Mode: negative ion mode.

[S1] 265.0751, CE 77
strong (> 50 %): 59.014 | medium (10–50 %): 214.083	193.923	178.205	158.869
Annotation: Best ion formula, uncertain: C10H17O6S-. This scan alone may not settle the call. RT = 8.1 min

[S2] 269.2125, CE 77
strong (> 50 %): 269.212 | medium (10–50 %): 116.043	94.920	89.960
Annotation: Best ion formula, uncertain: C16H29O3-. RT = 8.1 min

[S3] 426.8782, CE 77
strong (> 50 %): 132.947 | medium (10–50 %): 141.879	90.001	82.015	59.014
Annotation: Best ion formula, uncertain: C16H6BrCl2O5-. This scan alone may not settle the call. RT = 8.1 min

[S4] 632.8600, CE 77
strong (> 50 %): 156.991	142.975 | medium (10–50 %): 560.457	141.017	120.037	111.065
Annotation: Reads as salt cluster ion (C10H17O14SCl2Na4K2-). RT = 8.2 min

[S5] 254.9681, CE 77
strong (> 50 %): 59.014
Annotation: Reads as salt cluster ion (C6H9O6K2-). This scan alone may not settle the call. RT = 8.2 min

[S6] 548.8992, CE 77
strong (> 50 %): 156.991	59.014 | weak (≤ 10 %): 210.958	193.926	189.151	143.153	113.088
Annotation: Reads as salt cluster ion (C6H8O14F6P2Na3-). RT = 8.2 min

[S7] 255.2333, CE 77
strong (> 50 %): 255.233 [precursor]	59.014 [C2H3O2-] | weak (≤ 10 %): 156.992
Annotation: Likely formula C16H32O2 ([M-H]-, ion C16H31O2-). The spectrum may be mixed. RT = 8.2 min.
Chance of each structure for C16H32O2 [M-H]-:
  Tetradecyl acetate, CCCCCCCCCCCCCCOC(C)=O 20%
  tetradecan-2-yl acetate, CCCCCCCCCCCCC(C)OC(C)=O 4%
  other 76%

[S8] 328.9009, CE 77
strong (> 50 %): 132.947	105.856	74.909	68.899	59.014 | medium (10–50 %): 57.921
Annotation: Reads as inorganic or metal-containing ion. RT = 8.2 min

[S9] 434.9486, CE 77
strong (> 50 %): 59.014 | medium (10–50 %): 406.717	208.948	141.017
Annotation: Reads as salt cluster ion (C8H15O12PNaK2-). This scan alone may not settle the call. RT = 8.2 min

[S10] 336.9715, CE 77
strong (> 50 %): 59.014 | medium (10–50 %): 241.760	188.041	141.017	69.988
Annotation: Reads as salt cluster ion (C8H12O8NaK2-). This scan alone may not settle the call. RT = 8.2 min

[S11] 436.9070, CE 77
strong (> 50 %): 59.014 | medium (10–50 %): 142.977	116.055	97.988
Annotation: Reads as salt cluster ion (C5H7O14PNa5-). This scan alone may not settle the call. RT = 8.2 min

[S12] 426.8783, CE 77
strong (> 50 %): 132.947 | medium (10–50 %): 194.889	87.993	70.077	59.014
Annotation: Best ion formula, uncertain: C16H6BrCl2O5-. This scan alone may not settle the call. RT = 8.2 min

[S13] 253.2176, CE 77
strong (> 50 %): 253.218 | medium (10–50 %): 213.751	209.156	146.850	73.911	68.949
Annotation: Likely formula C16H30O2 ([M-H]-, ion C16H29O2-). RT = 8.2 min

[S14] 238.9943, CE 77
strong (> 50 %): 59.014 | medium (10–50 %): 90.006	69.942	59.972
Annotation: Reads as salt cluster ion (C4H9O8PNa-). This scan alone may not settle the call. RT = 8.2 min

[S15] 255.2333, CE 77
strong (> 50 %): 255.234 [precursor] | medium (10–50 %): 59.014 [C2H3O2-] | weak (≤ 10 %): 146.839
Annotation: The ion is C16H31O2-. This scan alone may not settle the call. RT = 8.2 min.
Chance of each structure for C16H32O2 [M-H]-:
  Tetradecyl acetate, CCCCCCCCCCCCCCOC(C)=O 18%
  tetradecan-2-yl acetate, CCCCCCCCCCCCC(C)OC(C)=O 4%
  other 78%

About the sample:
Organism: Escherichia coli
MS platform: Thermo Orbitrap Exploris 240
Preparation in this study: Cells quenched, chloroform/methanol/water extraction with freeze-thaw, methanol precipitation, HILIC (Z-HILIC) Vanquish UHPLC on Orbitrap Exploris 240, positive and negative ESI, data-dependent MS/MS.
Dose: 4x MIC
Material: bacterial cell pellet
Strain: clinical isolate
Time: 2 h
Project: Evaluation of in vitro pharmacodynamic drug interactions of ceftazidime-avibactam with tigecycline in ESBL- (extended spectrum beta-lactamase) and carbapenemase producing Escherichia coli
